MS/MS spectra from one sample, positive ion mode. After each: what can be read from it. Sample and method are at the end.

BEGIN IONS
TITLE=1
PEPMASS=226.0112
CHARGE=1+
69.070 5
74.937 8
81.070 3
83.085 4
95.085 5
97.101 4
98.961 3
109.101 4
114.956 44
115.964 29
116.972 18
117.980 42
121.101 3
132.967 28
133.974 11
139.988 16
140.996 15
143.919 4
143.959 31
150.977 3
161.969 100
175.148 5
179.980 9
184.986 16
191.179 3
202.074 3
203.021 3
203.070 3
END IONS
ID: Likely inorganic or metal-containing ion. Estimated probability 0.80. Elutes at 7.0 min.

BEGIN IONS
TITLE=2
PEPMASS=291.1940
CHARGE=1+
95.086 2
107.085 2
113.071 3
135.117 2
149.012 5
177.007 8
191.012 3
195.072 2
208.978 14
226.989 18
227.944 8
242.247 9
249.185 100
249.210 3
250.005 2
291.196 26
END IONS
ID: Ion formula C18H27O3+; adduct and structure open. A better scan would help confirm this. Estimated probability 0.97. Elutes at 6.9 min.
Peaks:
- 249.185 C16H25O2+ loss of C2H2O
- 291.196 precursor

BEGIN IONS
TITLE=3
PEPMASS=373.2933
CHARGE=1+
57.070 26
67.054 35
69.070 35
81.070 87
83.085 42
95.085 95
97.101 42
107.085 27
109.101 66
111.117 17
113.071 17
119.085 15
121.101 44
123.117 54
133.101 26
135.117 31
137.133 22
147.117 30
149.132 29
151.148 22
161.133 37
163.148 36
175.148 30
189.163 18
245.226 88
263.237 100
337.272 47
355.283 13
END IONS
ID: Tentatively the lipid MG 18:1;O (C21H40O5, [M+H]+). Estimated probability 0.66. Elutes at 6.9 min.
Peaks:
- 57.070 C4H9+
- 67.054 C5H7+
- 69.070 C5H9+
- 81.070 C6H9+
- 83.085 C6H11+
- 95.085 C7H11+
- 97.101 C7H13+
- 107.085 C8H11+
- 109.101 C8H13+
- 111.117 C8H15+
- 119.085 C9H11+
- 121.101 C9H13+
- 123.117 C9H15+
- 133.101 C10H13+
- 135.117 C10H15+
- 137.133 C10H17+
- 147.117 C11H15+
- 149.132 C11H17+
- 151.148 C11H19+
- 161.133 C12H17+
- 163.148 C12H19+
- 175.148 C13H19+
- 189.163 C14H21+
- 245.226 C18H29+
- 263.237 C18H31O+
- 337.272 C21H37O3+ loss of 2 H2O
- 355.283 C21H39O4+ loss of H2O

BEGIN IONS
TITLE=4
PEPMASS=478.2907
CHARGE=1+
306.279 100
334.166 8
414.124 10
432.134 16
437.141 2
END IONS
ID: Tentatively GP-NAE 18:2, CCCCCC=CCC=CCCCCCCCC(=O)NCCOP(=O)(O)OCC(O)CO or a related isomer (C23H44NO7P, [M+H]+). Likely class: Glycerophospholipids. Estimated probability 0.60. Elutes at 7.0 min.
Candidates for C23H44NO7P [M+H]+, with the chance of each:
- GP-NAE 18:2, CCCCCC=CCC=CCCCCCCCC(=O)NCCOP(=O)(O)OCC(O)CO (60%)
- other (40%)
Peaks:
- 306.279 C20H36NO+

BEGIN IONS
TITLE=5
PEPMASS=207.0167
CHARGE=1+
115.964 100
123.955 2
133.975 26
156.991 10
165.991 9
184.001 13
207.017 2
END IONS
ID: Likely inorganic or metal-containing ion. Estimated probability 0.80. Elutes at 7.1 min.

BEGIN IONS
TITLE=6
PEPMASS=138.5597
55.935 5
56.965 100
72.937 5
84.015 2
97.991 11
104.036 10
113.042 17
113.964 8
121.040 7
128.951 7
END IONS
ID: Likely inorganic or metal-containing ion. A better scan would help confirm this. Estimated probability 0.78. Elutes at 6.8 min.

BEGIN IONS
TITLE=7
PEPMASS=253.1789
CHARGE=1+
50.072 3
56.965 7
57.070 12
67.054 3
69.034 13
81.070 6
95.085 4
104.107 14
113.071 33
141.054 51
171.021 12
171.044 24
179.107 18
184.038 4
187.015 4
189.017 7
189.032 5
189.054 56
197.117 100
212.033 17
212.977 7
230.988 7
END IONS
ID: C15H25O3+; most likely C15H24O3 as [M+H]+. No structure assigned. Estimated probability 0.83. Elutes at 6.8 min.
Peaks:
- 57.070 C4H9+
- 69.034 C4H5O+
- 81.070 C6H9+
- 141.054 C7H9O3+
- 179.107 C11H15O2+ loss of C4H10O
- 197.117 C11H17O3+ loss of C4H8

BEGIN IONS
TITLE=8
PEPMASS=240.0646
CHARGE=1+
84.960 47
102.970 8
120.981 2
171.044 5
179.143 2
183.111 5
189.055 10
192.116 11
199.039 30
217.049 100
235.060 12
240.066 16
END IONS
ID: Likely calcium adduct ion: CaC8H14N3O3+. Estimated probability 0.84. Elutes at 7.0 min.

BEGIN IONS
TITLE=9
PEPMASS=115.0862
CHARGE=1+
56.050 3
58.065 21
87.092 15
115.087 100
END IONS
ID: C5H11N2O+; most likely C5H10N2O as [M+H]+. No structure assigned. Estimated probability 0.90. Elutes at 7.2 min.
Candidates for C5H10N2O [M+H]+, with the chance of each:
- 1,3-Dimethyl-2-imidazolidinone, CN1CCN(C)C1=O (34%)
- 1-methylpiperazin-2-one, CN1CCNCC1=O (7%)
- other (59%)
Peaks:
- 56.050 C3H6N+ loss of C2H5NO
- 58.065 C3H8N+ loss of C2H3NO
- 87.092 C4H11N2+ loss of CO
- 115.087 precursor

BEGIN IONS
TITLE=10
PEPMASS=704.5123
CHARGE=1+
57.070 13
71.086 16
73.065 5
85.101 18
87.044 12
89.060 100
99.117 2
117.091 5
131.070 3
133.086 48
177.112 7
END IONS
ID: Tentatively CCCCCCCCCCOCCOCCOCCOCCOCCOCCOCCOCCOCCOCCOCCOCCO or a related isomer (C34H70O13, [M+NH4]+). Likely class: Organooxygen compounds. Estimated probability 0.58. Elutes at 7.2 min.
Candidates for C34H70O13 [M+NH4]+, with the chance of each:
- CCCCCCCCCCOCCOCCOCCOCCOCCOCCOCCOCCOCCOCCOCCOCCO (58%)
- other (42%)
Peaks:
- 57.070 C4H9+
- 71.086 C5H11+
- 73.065 C4H9O+
- 85.101 C6H13+
- 87.044 C4H7O2+
- 89.060 C4H9O2+
- 117.091 C6H13O2+
- 133.086 C6H13O3+
- 177.112 C8H17O4+

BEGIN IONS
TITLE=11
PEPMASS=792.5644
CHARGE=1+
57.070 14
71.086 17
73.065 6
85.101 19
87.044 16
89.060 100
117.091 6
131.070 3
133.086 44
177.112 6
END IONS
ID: [M+NH4]+ of C38H78O15; probably CCCCCCCCCCOCCOCCOCCOCCOCCOCCOCCOCCOCCOCCOCCOCCOCCOCCO or a near isomer. Likely class: Organooxygen compounds. Estimated probability 0.71. Elutes at 7.1 min.
Candidates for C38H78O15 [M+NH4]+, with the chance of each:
- CCCCCCCCCCOCCOCCOCCOCCOCCOCCOCCOCCOCCOCCOCCOCCOCCOCCO (71%)
- other (29%)
Peaks:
- 57.070 C4H9+
- 71.086 C5H11+
- 73.065 C4H9O+
- 85.101 C6H13+
- 87.044 C4H7O2+
- 89.060 C4H9O2+
- 117.091 C6H13O2+
- 133.086 C6H13O3+
- 177.112 C8H17O4+

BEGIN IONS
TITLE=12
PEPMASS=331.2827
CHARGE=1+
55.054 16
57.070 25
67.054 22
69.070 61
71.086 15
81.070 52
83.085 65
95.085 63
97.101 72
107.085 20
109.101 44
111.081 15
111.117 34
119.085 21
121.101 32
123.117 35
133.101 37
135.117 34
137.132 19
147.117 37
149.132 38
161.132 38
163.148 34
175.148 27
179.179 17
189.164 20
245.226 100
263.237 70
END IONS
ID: Tentatively methyl 10,18-dihydroxyoctadecanoate, COC(=O)CCCCCCCCC(O)CCCCCCCCO or a related isomer (C19H38O4, [M+H]+). Likely class: Fatty Acyls. Estimated probability 0.51. Elutes at 7.0 min.
Candidates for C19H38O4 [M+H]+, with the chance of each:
- methyl 9,18-dihydroxyoctadecanoate, COC(=O)CCCCCCCC(O)CCCCCCCCCO (18%)
- methyl 10,18-dihydroxyoctadecanoate, COC(=O)CCCCCCCCC(O)CCCCCCCCO (16%)
- methyl 9,10-dihydroxyoctadecanoate, CCCCCCCCC(O)C(O)CCCCCCCC(=O)OC (4%)
- other (62%)
Peaks:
- 55.054 C4H7+
- 57.070 C4H9+
- 67.054 C5H7+
- 69.070 C5H9+
- 71.086 C5H11+
- 81.070 C6H9+
- 83.085 C6H11+
- 95.085 C7H11+
- 97.101 C7H13+
- 107.085 C8H11+
- 109.101 C8H13+
- 111.081 C7H11O+
- 111.117 C8H15+
- 119.085 C9H11+
- 121.101 C9H13+
- 123.117 C9H15+
- 133.101 C10H13+
- 135.117 C10H15+
- 137.132 C10H17+
- 147.117 C11H15+
- 149.132 C11H17+
- 161.132 C12H17+
- 163.148 C12H19+
- 175.148 C13H19+
- 179.179 C13H23+
- 245.226 C18H29+ loss of CH10O4
- 263.237 C18H31O+ loss of CH8O3

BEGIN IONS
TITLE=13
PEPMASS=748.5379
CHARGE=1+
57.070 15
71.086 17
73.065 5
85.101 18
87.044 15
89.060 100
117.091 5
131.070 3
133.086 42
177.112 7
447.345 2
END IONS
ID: Tentatively CCCCCCCCCCOCCOCCOCCOCCOCCOCCOCCOCCOCCOCCOCCOCCOCCO or a related isomer (C36H74O14, [M+NH4]+). Likely class: Organooxygen compounds. Estimated probability 0.61. Elutes at 7.2 min.
Candidates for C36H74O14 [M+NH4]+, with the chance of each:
- CCCCCCCCCCOCCOCCOCCOCCOCCOCCOCCOCCOCCOCCOCCOCCOCCO (61%)
- other (39%)
Peaks:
- 57.070 C4H9+
- 71.086 C5H11+
- 73.065 C4H9O+
- 85.101 C6H13+
- 87.044 C4H7O2+
- 89.060 C4H9O2+
- 117.091 C6H13O2+
- 133.086 C6H13O3+
- 177.112 C8H17O4+

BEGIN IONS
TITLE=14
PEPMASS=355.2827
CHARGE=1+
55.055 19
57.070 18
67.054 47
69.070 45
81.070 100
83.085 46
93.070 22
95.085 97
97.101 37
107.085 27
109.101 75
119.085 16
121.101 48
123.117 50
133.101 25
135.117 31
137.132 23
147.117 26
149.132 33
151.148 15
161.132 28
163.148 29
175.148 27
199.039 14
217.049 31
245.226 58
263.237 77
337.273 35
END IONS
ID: C21H39O4+; most likely C21H38O4 as [M+H]+. No structure assigned. Estimated probability 0.97. Elutes at 6.9 min.
Peaks:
- 55.055 C4H7+
- 57.070 C4H9+
- 67.054 C5H7+
- 69.070 C5H9+
- 81.070 C6H9+
- 83.085 C6H11+
- 93.070 C7H9+
- 95.085 C7H11+
- 97.101 C7H13+
- 107.085 C8H11+
- 109.101 C8H13+
- 119.085 C9H11+
- 121.101 C9H13+
- 123.117 C9H15+
- 133.101 C10H13+
- 135.117 C10H15+
- 137.132 C10H17+
- 147.117 C11H15+
- 149.132 C11H17+
- 151.148 C11H19+
- 161.132 C12H17+
- 163.148 C12H19+
- 175.148 C13H19+
- 245.226 C18H29+
- 263.237 C18H31O+ loss of C3H8O3
- 337.273 C21H37O3+ loss of H2O

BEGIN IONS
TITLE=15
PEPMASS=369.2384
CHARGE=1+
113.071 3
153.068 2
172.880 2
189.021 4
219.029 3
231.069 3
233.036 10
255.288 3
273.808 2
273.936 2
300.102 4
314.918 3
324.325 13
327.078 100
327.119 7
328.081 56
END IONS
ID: Ion formula C19H38KO4+; adduct and structure open. This ion alone may not settle the call. Some main peaks are unassigned, so the spectrum may be mixed. Elutes at 7.0 min.

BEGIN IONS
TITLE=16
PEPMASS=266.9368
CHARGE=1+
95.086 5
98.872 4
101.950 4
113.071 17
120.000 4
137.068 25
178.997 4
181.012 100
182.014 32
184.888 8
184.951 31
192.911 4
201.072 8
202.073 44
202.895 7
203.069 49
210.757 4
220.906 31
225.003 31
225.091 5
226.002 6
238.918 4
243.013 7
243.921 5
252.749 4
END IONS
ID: Likely inorganic or metal-containing ion. A better scan would help confirm this. Estimated probability 0.78. Elutes at 6.8 min.

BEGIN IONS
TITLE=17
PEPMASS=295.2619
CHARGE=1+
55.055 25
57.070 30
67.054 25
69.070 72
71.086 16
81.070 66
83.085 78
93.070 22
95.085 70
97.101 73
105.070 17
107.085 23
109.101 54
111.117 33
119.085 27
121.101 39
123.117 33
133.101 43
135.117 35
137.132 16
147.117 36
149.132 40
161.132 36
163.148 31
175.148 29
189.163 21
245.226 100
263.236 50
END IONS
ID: Tentatively the lipid FA 18:1;O methyl ester (C19H36O3, [M+H-H2O]+). Estimated probability 0.66. Elutes at 7.0 min.
Peaks:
- 55.055 C4H7+
- 57.070 C4H9+
- 67.054 C5H7+
- 69.070 C5H9+
- 71.086 C5H11+
- 81.070 C6H9+
- 83.085 C6H11+
- 93.070 C7H9+
- 95.085 C7H11+
- 97.101 C7H13+
- 105.070 C8H9+
- 107.085 C8H11+
- 109.101 C8H13+
- 111.117 C8H15+
- 119.085 C9H11+
- 121.101 C9H13+
- 123.117 C9H15+
- 133.101 C10H13+
- 135.117 C10H15+
- 137.132 C10H17+
- 147.117 C11H15+
- 149.132 C11H17+
- 161.132 C12H17+
- 163.148 C12H19+
- 245.226 C18H29+ loss of CH6O2
- 263.236 C18H31O+ loss of CH4O

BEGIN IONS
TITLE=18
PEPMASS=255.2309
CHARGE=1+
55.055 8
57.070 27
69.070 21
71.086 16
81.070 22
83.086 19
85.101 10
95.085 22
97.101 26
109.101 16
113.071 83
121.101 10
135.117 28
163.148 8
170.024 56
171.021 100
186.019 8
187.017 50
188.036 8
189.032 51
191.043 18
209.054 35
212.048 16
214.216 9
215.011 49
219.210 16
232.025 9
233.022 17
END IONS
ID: Ion formula C16H31O2+; adduct and structure open. Some main peaks are unassigned, so the spectrum may be mixed. Elutes at 7.0 min.

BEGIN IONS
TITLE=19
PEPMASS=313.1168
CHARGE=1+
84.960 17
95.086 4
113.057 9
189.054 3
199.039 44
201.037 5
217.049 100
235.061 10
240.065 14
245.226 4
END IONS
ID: Candidate ion formulas, none certain: C17H17N2O4+ (66% of fragment height). Elutes at 7.1 min.

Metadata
Source: Varecia variegata
Mass spectrometer: Q Exactive
Study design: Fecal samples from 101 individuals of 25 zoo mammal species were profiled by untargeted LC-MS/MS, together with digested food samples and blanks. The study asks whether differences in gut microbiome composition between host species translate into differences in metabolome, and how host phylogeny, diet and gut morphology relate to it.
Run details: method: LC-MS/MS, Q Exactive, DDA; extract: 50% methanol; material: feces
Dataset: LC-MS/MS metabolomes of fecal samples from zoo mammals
